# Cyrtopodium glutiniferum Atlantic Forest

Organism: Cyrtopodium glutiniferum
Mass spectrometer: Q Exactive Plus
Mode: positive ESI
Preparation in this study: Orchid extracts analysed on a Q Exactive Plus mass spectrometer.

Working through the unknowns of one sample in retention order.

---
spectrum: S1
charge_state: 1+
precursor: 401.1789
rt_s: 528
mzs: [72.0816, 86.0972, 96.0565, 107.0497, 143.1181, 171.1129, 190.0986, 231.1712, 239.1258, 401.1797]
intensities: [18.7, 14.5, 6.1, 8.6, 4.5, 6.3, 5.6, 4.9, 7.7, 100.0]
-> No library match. Candidate ion formulas, none certain: C15H25N6O7+ (80% of fragment height). Neutral losses: C6H10O5 to 239.1258. Low-mass fragments fit 107.0497 C7H7O+, 96.0565 C4H6N3+, 86.0972 C5H12N+, 72.0816 C4H10N+.

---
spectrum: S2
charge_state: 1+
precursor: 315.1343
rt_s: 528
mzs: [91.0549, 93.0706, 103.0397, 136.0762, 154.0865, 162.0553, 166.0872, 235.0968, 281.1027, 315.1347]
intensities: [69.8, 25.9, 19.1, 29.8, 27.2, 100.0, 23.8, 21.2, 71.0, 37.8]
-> Best ion formula, uncertain: C17H19N2O4+. This scan alone may not settle the call. Confidence 0.73.
Peak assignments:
315.1347 C17H19N2O4+ precursor
166.0872 C9H12NO2+
162.0553 C9H8NO2+
154.0865 C8H12NO2+
136.0762 C8H10NO+
103.0397 C4H7O3+
93.0706 C7H9+
91.0549 C7H7+

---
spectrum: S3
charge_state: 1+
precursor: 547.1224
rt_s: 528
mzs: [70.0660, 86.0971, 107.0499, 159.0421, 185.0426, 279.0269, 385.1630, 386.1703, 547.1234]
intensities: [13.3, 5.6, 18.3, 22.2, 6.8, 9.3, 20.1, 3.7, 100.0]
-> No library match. No formula scored well. Low-mass fragments fit 107.0499 C7H7O+, 86.0971 C5H12N+, 70.0660 C4H8N+.

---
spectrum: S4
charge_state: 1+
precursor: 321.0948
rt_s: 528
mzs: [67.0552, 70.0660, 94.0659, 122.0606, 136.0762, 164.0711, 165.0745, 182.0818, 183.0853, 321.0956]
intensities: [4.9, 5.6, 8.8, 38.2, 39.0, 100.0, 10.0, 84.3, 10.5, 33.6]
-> Ion formula C14H18NaO7+; adduct and structure open. This ion alone may not settle the call. Some main peaks are unassigned, so the spectrum may be mixed.

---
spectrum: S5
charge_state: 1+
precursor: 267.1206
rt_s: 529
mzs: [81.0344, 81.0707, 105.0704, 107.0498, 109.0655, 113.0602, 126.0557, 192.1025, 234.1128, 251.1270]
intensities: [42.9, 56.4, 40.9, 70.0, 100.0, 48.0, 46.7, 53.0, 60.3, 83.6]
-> Best ion formula, uncertain: C12H20NaO5+. This scan alone may not settle the call. Confidence 0.77.
Peak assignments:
113.0602 C6H9O2+
109.0655 C7H9O+
107.0498 C7H7O+
105.0704 C8H9+
81.0707 C6H9+
81.0344 C5H5O+

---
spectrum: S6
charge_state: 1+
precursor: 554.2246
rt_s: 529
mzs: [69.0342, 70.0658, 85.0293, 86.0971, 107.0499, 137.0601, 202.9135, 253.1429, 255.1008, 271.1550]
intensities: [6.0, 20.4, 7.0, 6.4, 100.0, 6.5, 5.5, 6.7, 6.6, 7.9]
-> Best ion formula, uncertain: C26H36NO12+. Confidence 0.73.
Peak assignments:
271.1550 C14H23O5+
137.0601 C8H9O2+
107.0499 C7H7O+
85.0293 C4H5O2+
69.0342 C4H5O+

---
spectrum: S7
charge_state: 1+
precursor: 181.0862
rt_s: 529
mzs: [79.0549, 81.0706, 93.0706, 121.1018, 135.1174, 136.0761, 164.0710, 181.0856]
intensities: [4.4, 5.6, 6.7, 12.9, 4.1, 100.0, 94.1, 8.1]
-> Ion formula C10H13O3+; adduct and structure open. This scan alone may not settle the call. Some main peaks are unassigned, so the spectrum may be mixed.

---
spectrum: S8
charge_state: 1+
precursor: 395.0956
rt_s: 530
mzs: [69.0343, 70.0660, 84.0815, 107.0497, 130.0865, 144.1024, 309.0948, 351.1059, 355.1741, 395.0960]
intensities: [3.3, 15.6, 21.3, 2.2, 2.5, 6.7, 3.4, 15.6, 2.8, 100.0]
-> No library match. No formula scored well. Neutral losses: CO2 to 351.1059. Low-mass fragments fit 144.1024 C7H14NO2+, 130.0865 C6H12NO2+, 107.0497 C7H7O+, 84.0815 C5H10N+, 70.0660 C4H8N+, 69.0343 C4H5O+.

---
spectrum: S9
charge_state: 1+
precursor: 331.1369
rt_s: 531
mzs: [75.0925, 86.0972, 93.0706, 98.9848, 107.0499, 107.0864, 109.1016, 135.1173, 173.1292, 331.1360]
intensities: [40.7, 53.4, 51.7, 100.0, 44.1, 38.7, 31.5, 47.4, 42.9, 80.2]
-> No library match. No formula scored well. Low-mass fragments fit 173.1292 C8H17N2O2+, 135.1173 C10H15+, 109.1016 C8H13+, 107.0864 C8H11+, 107.0499 C7H7O+, 93.0706 C7H9+, 86.0972 C5H12N+, 75.0925 C3H11N2+.

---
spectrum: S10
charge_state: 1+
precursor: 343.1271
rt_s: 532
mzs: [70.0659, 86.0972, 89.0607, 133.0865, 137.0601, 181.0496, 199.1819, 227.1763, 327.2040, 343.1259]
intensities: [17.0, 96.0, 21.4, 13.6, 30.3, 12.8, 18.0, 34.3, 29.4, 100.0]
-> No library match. Candidate ion formulas, none certain: C13H24KN2O6+ (62% of fragment height). Low-mass fragments fit 133.0865 C6H13O3+, 86.0972 C5H12N+, 70.0659 C4H8N+.

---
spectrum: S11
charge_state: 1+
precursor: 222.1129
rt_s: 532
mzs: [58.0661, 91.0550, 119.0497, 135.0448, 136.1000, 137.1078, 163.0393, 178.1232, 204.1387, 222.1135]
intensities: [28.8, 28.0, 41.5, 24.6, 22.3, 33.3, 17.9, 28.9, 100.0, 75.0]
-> Ion formula C12H16NO3+; adduct and structure open. Confidence 0.92.
Peak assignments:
222.1135 C12H16NO3+ precursor
178.1232 C11H16NO+ (CO2 lost)
163.0393 C9H7O3+ (C3H9N lost)
135.0448 C8H7O2+ (C4H9NO lost)
119.0497 C8H7O+
91.0550 C7H7+
58.0661 C3H8N+

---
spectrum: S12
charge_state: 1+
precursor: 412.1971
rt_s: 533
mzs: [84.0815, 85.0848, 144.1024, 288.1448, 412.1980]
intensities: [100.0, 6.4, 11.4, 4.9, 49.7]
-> Likely formula C20H29NO8 ([M+H]+, ion C20H30NO8+). Confidence 0.85.
Peak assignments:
412.1980 C20H30NO8+ precursor
144.1024 C7H14NO2+
84.0815 C5H10N+

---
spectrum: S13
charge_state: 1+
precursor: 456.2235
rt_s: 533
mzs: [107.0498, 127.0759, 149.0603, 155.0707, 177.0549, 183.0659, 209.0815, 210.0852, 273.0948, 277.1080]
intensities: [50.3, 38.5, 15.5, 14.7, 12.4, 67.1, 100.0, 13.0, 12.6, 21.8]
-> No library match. No formula scored well. Low-mass fragments fit 127.0759 C7H11O2+, 107.0498 C7H7O+.

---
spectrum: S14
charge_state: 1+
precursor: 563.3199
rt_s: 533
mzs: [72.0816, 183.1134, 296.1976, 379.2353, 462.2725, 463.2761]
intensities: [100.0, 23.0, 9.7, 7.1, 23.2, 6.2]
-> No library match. No formula scored well. Low-mass fragments fit 72.0816 C4H10N+.

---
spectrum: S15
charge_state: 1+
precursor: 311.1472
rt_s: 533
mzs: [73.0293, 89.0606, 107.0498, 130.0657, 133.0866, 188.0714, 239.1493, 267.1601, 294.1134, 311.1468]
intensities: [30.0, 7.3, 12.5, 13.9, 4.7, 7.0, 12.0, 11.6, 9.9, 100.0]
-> Best ion formula, uncertain: C14H24NaO6+. This ion alone may not settle the call. Confidence 0.88.
Peak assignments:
311.1468 C14H24NaO6+ precursor
239.1493 C10H23O6+ (C4HNa lost)
133.0866 C6H13O3+
107.0498 C7H7O+
89.0606 C4H9O2+
73.0293 C3H5O2+

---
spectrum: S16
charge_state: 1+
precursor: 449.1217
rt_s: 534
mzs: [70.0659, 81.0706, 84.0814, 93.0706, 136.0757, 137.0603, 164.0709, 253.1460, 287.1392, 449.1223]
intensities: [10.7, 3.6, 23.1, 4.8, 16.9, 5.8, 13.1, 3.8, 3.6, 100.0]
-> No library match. No formula scored well. Low-mass fragments fit 93.0706 C7H9+, 84.0814 C5H10N+, 81.0706 C6H9+, 70.0659 C4H8N+.

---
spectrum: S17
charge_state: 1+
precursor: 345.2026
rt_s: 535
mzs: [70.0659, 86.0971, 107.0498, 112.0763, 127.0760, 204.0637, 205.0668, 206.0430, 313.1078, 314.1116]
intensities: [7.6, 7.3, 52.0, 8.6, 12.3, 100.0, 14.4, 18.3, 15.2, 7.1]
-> Likely formula C16H28N2O6 ([M+H]+, ion C16H29N2O6+). This scan alone may not settle the call. Confidence 0.79.
Peak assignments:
127.0760 C7H11O2+
112.0763 C6H10NO+
107.0498 C7H7O+
86.0971 C5H12N+
70.0659 C4H8N+

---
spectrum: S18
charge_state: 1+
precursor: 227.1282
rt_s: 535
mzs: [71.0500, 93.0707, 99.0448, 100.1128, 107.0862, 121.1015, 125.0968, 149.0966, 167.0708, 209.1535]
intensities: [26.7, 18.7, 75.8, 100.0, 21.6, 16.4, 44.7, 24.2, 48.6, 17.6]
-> Likely formula C12H18O4 ([M+H]+, ion C12H19O4+). Confidence 0.95.
Peak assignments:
167.0708 C9H11O3+ (C3H8O lost)
149.0966 C10H13O+ (C2H6O3 lost)
125.0968 C8H13O+
121.1015 C9H13+
107.0862 C8H11+
99.0448 C5H7O2+
93.0707 C7H9+
71.0500 C4H7O+

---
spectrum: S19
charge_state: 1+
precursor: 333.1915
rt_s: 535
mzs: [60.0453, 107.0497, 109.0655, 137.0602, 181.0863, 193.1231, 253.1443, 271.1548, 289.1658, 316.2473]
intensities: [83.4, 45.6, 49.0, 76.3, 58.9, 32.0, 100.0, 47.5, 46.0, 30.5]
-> Likely formula C16H28O7 ([M+H]+, ion C16H29O7+). Confidence 0.83.
Peak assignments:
289.1658 C14H25O6+ (C2H4O lost)
271.1548 C14H23O5+ (C2H6O2 lost)
253.1443 C14H21O4+ (C2H8O3 lost)
181.0863 C10H13O3+
137.0602 C8H9O2+
109.0655 C7H9O+
107.0497 C7H7O+

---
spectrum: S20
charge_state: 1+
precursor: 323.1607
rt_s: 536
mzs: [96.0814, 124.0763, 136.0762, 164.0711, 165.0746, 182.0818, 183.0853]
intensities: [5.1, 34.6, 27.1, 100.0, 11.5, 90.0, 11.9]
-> Best ion formula, uncertain: C16H23N2O5+. Confidence 0.51.
Peak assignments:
182.0818 C9H12NO3+
164.0711 C9H10NO2+
136.0762 C8H10NO+
124.0763 C7H10NO+
96.0814 C6H10N+

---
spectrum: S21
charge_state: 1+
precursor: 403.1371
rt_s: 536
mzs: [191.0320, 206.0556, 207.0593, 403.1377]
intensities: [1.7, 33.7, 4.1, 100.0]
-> Tentatively COc1cc(C(O)C(CO)Oc2c(OC)cc(CO)cc2OC)ccc1O or a related isomer (C19H24O8, [M+Na]+). Likely class: Dibenzylbutane lignans. Confidence 0.52.
Ranked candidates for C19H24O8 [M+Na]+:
COc1cc(C(O)C(CO)Oc2c(OC)cc(CO)cc2OC)ccc1O: 48%
not listed: 52%
Peak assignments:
403.1377 C19H24NaO8+ precursor
206.0556 C9H11NaO4+•
191.0320 C8H8NaO4+

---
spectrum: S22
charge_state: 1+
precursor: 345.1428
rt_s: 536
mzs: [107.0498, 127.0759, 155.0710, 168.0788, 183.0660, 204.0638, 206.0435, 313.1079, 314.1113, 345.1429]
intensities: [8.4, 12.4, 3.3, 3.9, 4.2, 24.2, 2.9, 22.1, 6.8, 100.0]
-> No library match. No formula scored well. Low-mass fragments fit 155.0710 C8H11O3+, 127.0759 C7H11O2+, 107.0498 C7H7O+.

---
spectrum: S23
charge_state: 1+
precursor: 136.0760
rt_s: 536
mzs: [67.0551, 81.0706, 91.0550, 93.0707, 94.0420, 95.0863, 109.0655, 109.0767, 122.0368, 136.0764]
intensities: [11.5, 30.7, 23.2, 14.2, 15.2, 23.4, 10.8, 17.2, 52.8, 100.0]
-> Ion formula C8H10NO+; adduct and structure open. Confidence 1.00.
Peak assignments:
136.0764 C8H10NO+ precursor
109.0655 C7H9O+ (HCN lost)
94.0420 C6H6O+•
93.0707 C7H9+ (HNCO lost)
91.0550 C7H7+ (CH3NO lost)
81.0706 C6H9+ (C2HNO lost)
67.0551 C5H7+ (C3H3NO lost)

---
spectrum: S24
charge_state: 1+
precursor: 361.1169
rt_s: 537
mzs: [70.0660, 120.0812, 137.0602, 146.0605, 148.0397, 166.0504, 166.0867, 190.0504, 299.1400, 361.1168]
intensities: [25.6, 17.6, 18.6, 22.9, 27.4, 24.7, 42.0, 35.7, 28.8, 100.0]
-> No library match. No formula scored well. Low-mass fragments fit 166.0504 C8H8NO3+, 148.0397 C8H6NO2+, 146.0605 C9H8NO+, 120.0812 C8H10N+.

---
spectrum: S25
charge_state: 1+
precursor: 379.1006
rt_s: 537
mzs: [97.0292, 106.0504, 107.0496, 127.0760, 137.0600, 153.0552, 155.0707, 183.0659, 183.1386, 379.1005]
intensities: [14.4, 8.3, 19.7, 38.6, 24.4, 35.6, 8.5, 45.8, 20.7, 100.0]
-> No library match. No formula scored well. Low-mass fragments fit 153.0552 C8H9O3+, 127.0760 C7H11O2+, 107.0496 C7H7O+, 106.0504 C3H8NO3+, 97.0292 C5H5O2+.

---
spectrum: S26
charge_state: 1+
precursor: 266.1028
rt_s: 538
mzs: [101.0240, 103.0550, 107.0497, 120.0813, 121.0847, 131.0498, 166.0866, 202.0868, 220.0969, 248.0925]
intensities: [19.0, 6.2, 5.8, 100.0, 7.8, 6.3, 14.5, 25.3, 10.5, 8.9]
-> [M+H]+ of C13H15NO5, probably N-succinyl-phenylalanine, O=C(O)CCC(=O)NC(Cc1ccccc1)C(=O)O. Likely class: Carboxylic acids and derivatives. Confidence 0.72.
Ranked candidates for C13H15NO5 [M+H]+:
N-succinyl-phenylalanine, O=C(O)CCC(=O)NC(Cc1ccccc1)C(=O)O: 72%
not listed: 28%
Peak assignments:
248.0925 C13H14NO4+ (H2O lost)
202.0868 C12H12NO2+ (CH2O2 + H2O lost)
166.0866 C9H12NO2+ (piece *NC(Cc1ccccc1)C(=O)O)
131.0498 C9H7O+
120.0813 C8H10N+ phenylalanine immonium
107.0497 C7H7O+
103.0550 C8H7+
101.0240 C4H5O3+ (piece *C(=O)CCC(=O)O)

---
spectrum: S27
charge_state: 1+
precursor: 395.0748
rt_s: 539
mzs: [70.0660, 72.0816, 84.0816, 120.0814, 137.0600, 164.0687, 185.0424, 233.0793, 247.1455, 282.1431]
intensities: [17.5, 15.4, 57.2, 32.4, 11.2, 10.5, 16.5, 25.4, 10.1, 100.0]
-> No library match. No formula scored well. Low-mass fragments fit 120.0814 C8H10N+, 84.0816 C5H10N+, 72.0816 C4H10N+.

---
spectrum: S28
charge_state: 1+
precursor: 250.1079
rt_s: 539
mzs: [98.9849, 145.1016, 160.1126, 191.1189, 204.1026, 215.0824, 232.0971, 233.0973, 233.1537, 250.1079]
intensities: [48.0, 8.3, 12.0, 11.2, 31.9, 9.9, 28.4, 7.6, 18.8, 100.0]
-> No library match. No formula scored well. Neutral losses: H2O to 232.0971, CH2O2 to 204.1026. Low-mass fragments fit 160.1126 C11H14N+, 145.1016 C11H13+.

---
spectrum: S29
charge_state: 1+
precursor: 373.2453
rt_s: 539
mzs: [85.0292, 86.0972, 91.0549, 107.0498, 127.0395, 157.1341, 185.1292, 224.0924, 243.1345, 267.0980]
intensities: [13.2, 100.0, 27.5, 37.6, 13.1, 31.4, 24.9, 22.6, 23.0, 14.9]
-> Likely formula C17H32N4O5 ([M+H]+, ion C17H33N4O5+). Confidence 0.74.
Peak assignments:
243.1345 C11H19N2O4+
185.1292 C9H17N2O2+
157.1341 C8H17N2O+
127.0395 C6H7O3+
107.0498 C7H7O+
91.0549 C7H7+
86.0972 C5H12N+
85.0292 C4H5O2+

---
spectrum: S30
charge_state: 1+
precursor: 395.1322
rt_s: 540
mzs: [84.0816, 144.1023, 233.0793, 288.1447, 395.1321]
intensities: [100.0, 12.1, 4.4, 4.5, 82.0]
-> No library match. No formula scored well. Low-mass fragments fit 144.1023 C7H14NO2+, 84.0816 C5H10N+.

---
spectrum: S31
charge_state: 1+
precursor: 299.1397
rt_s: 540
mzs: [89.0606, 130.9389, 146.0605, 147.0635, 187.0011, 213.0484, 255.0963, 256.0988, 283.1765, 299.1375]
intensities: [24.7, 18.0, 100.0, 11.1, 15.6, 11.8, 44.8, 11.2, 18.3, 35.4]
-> Best ion formula, uncertain: C17H19N2O3+. Confidence 0.77.
Peak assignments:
299.1375 C17H19N2O3+ precursor
146.0605 C9H8NO+

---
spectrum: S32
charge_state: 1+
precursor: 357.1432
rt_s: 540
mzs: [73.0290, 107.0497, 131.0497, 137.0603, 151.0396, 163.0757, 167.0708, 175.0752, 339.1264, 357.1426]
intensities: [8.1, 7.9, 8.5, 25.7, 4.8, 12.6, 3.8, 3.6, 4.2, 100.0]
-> Best ion formula, uncertain: C17H22N2NaO5+. This ion alone may not settle the call. Confidence 0.57.
Peak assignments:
357.1426 C17H22N2NaO5+ precursor
167.0708 C9H11O3+
163.0757 C10H11O2+
151.0396 C8H7O3+
137.0603 C8H9O2+
131.0497 C9H7O+
107.0497 C7H7O+
73.0290 C3H5O2+

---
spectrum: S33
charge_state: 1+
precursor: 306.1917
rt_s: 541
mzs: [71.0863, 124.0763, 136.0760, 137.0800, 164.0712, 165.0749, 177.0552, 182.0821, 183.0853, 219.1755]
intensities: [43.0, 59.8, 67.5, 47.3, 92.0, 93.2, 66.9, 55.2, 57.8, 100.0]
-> Best ion formula, uncertain: C14H28NO6+. This spectrum alone may not be enough to confirm it.

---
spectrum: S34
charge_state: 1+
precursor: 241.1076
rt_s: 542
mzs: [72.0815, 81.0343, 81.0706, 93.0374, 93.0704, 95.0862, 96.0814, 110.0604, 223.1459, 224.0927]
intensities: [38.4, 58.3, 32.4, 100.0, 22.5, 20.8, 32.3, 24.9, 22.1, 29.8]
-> Best ion formula, uncertain: C12H17O5+. This spectrum alone may not be enough to confirm it.
